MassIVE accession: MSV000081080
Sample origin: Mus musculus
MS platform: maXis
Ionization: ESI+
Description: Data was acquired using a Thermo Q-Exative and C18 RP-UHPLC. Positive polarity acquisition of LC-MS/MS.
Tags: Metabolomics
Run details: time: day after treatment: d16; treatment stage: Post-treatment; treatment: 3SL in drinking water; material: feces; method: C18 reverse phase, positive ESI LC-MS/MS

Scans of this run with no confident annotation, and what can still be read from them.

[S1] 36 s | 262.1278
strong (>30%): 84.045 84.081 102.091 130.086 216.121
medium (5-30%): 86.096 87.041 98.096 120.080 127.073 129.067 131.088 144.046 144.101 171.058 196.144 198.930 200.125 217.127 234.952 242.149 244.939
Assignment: Ion C11H20NO6+, likely [M+H]+ of C11H19NO6; structure open. Class: Carboxylic acids and derivatives.
Annotated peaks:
- 216.121 = C10H18NO4+ loss of CH2O2
- 144.101 = C7H14NO2+
- 130.086 = C6H12NO2+
- 120.080 = C8H10N+
- 102.091 = C5H12NO+
- 98.096 = C6H12N+
- 86.096 = C5H12N+
- 84.081 = C5H10N+
- 84.045 = C4H6NO+

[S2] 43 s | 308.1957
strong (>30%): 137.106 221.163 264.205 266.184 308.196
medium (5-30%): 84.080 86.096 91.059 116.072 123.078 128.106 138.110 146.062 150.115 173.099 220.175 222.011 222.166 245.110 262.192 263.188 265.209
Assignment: Best ion formula, uncertain: C16H26N3O3+.
Annotated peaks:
- 308.196 = C16H26N3O3+ (precursor)
- 266.184 = C14H24N3O2+ loss of C2H2O
- 264.205 = C15H26N3O+ loss of CO2
- 262.192 = C15H24N3O+ loss of CH2O2
- 137.106 = C8H13N2+
- 128.106 = C7H14NO+
- 116.072 = C5H10NO2+
- 86.096 = C5H12N+
- 84.080 = C5H10N+

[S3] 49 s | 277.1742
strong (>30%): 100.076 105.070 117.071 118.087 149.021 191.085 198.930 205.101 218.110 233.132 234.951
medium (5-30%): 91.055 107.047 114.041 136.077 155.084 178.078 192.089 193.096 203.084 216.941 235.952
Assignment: By mass alone: 118.087 C5H12NO2+, 105.070 C8H9+, 91.055 C7H7+. No formula scored well. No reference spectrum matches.

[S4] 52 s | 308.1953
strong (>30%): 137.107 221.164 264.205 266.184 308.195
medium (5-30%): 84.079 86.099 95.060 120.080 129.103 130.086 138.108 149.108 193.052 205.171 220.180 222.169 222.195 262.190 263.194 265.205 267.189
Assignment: Ion C16H26N3O3+, likely [M+H]+ of C16H25N3O3; structure open. A better scan would help confirm this.
Annotated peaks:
- 308.195 = C16H26N3O3+ (precursor)
- 266.184 = C14H24N3O2+ loss of C2H2O
- 264.205 = C15H26N3O+ loss of CO2
- 262.190 = C15H24N3O+ loss of CH2O2
- 222.195 = C13H24N3+ loss of C3H2O3
- 221.164 = C13H21N2O+ loss of C3H5NO2
- 220.180 = C13H22N3+ loss of C3H4O3
- 205.171 = C13H21N2+
- 149.108 = C9H13N2+
- 137.107 = C8H13N2+
- 130.086 = C6H12NO2+
- 129.103 = C6H13N2O+
- 120.080 = C8H10N+
- 95.060 = C5H7N2+
- 84.079 = C5H10N+

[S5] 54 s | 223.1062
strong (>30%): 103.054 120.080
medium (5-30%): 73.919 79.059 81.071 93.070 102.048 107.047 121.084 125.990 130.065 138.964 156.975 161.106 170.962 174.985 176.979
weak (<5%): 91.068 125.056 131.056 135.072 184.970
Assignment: Ion C11H15N2O3+, likely [M+H]+ of C11H14N2O3; structure open. Class: Carboxylic acids and derivatives.
Annotated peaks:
- 161.106 = C10H13N2+ loss of CH2O3
- 130.065 = C9H8N+ loss of C2H7NO3
- 120.080 = C8H10N+
- 103.054 = C8H7+
- 93.070 = C7H9+
- 81.071 = C6H9+
Candidates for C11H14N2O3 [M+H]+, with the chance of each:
- Glycyl-phenylalanine, NCC(=O)NC(Cc1ccccc1)C(=O)O (0.10)
- something else (0.90)

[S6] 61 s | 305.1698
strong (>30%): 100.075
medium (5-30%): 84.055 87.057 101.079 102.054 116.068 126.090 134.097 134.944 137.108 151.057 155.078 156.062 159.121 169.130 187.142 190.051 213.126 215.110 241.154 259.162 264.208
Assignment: Ion C13H25N2O6+, likely [M+H]+ of C13H24N2O6; structure open. A better scan would help confirm this.
Annotated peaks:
- 241.154 = C12H21N2O3+ loss of CH2O2 + H2O
- 137.108 = C8H13N2+
- 134.097 = C9H12N+
- 126.090 = C7H12NO+
- 102.054 = C4H8NO2+
- 100.075 = C5H10NO+

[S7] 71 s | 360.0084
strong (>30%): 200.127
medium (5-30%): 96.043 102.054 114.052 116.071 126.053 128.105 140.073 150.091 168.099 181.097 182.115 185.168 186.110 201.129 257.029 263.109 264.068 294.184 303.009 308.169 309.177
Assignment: By mass alone: 116.071 C5H10NO2+, 102.054 C4H8NO2+. No formula scored well. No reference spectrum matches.

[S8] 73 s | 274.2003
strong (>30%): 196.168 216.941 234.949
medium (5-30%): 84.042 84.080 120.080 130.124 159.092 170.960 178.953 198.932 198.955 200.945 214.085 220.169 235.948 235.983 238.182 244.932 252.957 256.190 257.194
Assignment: Best ion formula, uncertain: C14H28NO4+. Much of the strong signal is not assigned to this ion.
